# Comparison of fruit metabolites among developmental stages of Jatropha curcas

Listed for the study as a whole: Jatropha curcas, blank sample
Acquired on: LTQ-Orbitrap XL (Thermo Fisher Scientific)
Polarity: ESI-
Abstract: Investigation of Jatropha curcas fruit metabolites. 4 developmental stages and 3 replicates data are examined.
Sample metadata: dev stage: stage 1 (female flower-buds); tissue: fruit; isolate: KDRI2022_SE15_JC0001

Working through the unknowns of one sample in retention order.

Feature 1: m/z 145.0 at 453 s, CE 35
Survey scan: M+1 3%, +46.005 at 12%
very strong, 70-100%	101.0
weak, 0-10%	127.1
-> Ion formula probably C5H5O5-. This scan alone may not settle the call.

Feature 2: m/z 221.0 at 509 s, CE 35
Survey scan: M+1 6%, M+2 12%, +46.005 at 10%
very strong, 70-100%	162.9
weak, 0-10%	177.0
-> The ion is C8H5Cl2O3-. What was isolated is the M+2 isotope of that ion.

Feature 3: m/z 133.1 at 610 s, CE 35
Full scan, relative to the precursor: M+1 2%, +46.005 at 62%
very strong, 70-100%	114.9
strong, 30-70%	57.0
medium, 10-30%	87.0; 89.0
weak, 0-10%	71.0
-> Ion formula probably C5H9O4-. This scan alone may not settle the call.

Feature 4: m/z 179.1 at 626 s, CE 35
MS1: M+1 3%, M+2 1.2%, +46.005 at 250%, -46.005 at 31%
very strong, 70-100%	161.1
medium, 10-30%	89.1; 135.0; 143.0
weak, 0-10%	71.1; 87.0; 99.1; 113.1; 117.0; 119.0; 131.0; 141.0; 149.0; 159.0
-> Ion formula probably C6H11O6-. This scan alone may not settle the call.

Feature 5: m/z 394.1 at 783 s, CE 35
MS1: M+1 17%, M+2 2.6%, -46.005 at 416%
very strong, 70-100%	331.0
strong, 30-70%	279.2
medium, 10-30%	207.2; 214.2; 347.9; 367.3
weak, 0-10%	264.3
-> Ion formula probably C17H20N3O6S-. This ion alone may not settle the call.

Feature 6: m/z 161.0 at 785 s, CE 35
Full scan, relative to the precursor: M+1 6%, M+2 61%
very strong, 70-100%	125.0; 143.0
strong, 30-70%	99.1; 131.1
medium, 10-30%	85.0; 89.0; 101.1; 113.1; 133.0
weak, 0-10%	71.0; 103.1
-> Ion formula probably C6H3Cl2O-. May be an in-source fragment.

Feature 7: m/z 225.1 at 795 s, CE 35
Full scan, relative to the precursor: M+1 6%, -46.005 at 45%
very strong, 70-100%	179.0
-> Ion formula probably C7H13O8-.

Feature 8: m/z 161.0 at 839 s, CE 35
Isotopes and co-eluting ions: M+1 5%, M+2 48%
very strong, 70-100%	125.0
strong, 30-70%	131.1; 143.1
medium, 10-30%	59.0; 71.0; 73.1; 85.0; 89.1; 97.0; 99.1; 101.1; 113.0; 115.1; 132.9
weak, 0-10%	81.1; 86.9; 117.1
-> The ion is C6H3Cl2O-. May be an in-source fragment.
